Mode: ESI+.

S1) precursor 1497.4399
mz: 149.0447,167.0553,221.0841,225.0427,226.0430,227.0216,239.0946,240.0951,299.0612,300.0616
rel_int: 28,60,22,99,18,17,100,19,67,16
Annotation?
Reads as siloxane background ion. Eluted at 65.3 min.

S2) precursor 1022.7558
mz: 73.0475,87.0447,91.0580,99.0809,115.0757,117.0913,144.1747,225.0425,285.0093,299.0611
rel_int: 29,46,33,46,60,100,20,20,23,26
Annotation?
By mass alone: 117.0913 C6H13O2+, 115.0757 C6H11O2+, 99.0809 C6H11O+, 87.0447 C4H7O2+. Eluted at 65.3 min.

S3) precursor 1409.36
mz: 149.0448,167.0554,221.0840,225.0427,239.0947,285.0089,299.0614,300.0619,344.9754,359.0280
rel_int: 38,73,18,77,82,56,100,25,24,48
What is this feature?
Reads as siloxane background ion. Eluted at 65.3 min.

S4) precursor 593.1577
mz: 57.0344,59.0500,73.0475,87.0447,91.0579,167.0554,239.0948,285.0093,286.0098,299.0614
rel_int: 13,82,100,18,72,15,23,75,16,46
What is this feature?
Reads as siloxane background ion. Eluted at 64.8 min.

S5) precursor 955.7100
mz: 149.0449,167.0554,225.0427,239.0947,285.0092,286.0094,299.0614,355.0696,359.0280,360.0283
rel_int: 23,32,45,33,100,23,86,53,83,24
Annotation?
Reads as siloxane background ion. Eluted at 65.1 min.

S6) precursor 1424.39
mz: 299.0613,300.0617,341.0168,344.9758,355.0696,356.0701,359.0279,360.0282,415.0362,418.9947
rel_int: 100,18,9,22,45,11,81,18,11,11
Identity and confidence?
Reads as siloxane background ion. Eluted at 65.0 min.

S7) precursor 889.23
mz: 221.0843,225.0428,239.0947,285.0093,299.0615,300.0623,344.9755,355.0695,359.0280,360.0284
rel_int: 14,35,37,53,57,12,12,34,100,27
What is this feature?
Reads as siloxane background ion. Eluted at 65.3 min.

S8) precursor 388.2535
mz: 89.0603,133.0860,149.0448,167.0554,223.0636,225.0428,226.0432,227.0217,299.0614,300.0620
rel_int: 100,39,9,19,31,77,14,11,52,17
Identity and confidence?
By mass alone: 89.0603 C4H9O2+. Commonly read as 89.0603 (polyethylene glycol unit), though other structures fit. Eluted at 65.3 min.

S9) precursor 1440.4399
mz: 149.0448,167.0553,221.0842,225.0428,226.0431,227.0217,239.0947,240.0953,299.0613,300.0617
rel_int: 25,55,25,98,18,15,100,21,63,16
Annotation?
Reads as siloxane background ion. Eluted at 65.2 min.

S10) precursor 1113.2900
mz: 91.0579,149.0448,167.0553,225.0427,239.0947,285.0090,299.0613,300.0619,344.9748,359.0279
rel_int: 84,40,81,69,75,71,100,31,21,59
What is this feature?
Reads as siloxane background ion. Eluted at 64.8 min.

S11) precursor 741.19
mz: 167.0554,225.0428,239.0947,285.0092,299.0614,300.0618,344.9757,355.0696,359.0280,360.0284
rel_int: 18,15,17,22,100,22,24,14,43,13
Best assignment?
Reads as siloxane background ion. Eluted at 65.2 min.

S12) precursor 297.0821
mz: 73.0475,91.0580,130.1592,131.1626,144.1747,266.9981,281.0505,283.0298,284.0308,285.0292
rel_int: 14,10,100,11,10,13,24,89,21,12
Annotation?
Unknown. Eluted at 64.9 min.

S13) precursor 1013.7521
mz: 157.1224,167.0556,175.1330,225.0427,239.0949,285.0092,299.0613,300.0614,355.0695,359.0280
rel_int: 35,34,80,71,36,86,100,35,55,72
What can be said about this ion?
Reads as siloxane background ion. Eluted at 65.0 min.

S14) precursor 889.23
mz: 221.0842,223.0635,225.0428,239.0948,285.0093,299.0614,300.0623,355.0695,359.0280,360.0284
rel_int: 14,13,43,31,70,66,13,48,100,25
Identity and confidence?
Reads as siloxane background ion. Eluted at 64.9 min.

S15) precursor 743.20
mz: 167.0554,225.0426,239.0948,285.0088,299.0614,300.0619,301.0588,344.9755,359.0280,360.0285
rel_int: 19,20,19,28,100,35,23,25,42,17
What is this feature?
Reads as siloxane background ion. Eluted at 64.7 min.

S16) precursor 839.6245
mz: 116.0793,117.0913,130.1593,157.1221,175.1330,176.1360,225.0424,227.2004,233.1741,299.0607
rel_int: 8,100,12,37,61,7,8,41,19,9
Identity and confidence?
By mass alone: 130.1593 C8H20N+, 117.0913 C6H13O2+. Eluted at 65.3 min.

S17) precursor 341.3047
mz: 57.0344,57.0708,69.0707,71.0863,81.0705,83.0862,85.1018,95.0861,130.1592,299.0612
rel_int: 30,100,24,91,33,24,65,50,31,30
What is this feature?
By mass alone: 130.1592 C8H20N+, 95.0861 C7H11+, 85.1018 C6H13+, 83.0862 C6H11+, 81.0705 C6H9+, 71.0863 C5H11+, 69.0707 C5H9+, 57.0708 C4H9+, 57.0344 C3H5O+. Eluted at 65.1 min.

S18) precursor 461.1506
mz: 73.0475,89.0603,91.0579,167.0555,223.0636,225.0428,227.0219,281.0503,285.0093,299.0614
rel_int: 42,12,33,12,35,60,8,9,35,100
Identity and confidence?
Reads as siloxane background ion. Eluted at 65.3 min.

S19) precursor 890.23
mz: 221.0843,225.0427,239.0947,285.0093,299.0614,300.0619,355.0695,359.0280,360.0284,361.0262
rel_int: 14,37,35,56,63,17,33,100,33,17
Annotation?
Reads as siloxane background ion. Eluted at 65.3 min.

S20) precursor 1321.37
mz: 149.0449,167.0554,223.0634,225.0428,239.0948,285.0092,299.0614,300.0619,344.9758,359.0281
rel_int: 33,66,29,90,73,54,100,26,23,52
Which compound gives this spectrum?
Reads as siloxane background ion. Eluted at 64.9 min.

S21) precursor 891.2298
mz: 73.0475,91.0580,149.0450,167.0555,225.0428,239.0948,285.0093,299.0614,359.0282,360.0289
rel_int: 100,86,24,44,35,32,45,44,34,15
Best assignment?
Reads as siloxane background ion. Eluted at 64.8 min.

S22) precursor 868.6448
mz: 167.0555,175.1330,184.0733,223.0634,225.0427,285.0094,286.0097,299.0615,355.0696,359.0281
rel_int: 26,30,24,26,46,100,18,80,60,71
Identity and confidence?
Reads as siloxane background ion. Eluted at 64.9 min.

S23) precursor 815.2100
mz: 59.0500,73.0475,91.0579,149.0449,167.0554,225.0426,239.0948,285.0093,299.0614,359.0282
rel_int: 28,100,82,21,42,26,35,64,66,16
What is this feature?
Reads as siloxane background ion. Eluted at 64.7 min.

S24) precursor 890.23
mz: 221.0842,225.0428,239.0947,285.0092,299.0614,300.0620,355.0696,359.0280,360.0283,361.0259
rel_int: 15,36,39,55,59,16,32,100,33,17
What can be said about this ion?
Reads as siloxane background ion. Eluted at 64.7 min.

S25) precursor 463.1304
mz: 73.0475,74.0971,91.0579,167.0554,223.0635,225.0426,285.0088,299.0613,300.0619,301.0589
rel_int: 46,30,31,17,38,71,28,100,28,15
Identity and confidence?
By mass alone: 74.0971 C4H12N+. Eluted at 65.0 min.

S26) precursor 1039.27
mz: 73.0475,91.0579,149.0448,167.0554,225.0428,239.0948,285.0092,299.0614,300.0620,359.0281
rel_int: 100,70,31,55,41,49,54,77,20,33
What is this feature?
Reads as siloxane background ion. Eluted at 64.9 min.

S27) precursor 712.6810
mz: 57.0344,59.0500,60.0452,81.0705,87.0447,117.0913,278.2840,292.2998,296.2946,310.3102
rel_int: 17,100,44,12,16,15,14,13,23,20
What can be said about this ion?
By mass alone: 117.0913 C6H13O2+, 87.0447 C4H7O2+, 81.0705 C6H9+, 60.0452 C2H6NO+, 59.0500 C3H7O+, 57.0344 C3H5O+. Eluted at 64.8 min.

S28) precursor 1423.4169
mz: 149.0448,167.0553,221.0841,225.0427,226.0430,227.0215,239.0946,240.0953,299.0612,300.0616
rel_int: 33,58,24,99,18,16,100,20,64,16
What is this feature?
Reads as siloxane background ion. Eluted at 65.2 min.

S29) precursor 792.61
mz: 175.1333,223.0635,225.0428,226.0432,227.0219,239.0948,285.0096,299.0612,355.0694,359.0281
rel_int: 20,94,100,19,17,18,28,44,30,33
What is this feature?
Reads as siloxane background ion. Eluted at 65.1 min.

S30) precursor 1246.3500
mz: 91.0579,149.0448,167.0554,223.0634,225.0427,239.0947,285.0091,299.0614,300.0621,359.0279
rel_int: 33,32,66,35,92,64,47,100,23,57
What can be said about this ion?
Not annotated. Eluted at 64.7 min.

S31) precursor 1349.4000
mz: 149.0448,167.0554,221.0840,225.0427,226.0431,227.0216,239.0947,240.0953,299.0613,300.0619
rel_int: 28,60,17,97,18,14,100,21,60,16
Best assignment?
Reads as siloxane background ion. Eluted at 65.2 min.

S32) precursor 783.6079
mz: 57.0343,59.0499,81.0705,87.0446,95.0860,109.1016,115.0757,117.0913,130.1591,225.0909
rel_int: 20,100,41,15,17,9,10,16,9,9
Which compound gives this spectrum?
By mass alone: 130.1591 C8H20N+, 117.0913 C6H13O2+, 115.0757 C6H11O2+, 109.1016 C8H13+, 95.0860 C7H11+, 87.0446 C4H7O2+, 81.0705 C6H9+, 59.0499 C3H7O+, 57.0343 C3H5O+. Eluted at 65.1 min.

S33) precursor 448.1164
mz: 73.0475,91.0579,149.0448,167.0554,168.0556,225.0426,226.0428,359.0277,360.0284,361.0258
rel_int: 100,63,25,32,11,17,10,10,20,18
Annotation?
No annotation. Eluted at 64.8 min.

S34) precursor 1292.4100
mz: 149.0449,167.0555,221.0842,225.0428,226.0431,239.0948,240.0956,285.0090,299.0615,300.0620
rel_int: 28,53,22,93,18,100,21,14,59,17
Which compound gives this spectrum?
Reads as siloxane background ion. Eluted at 65.1 min.

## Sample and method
Organism: Theonella swinhoei
Instrument: Q Exactive
Preparation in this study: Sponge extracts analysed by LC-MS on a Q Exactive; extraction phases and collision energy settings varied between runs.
Title: Theonella swinhoei (white chemotype)
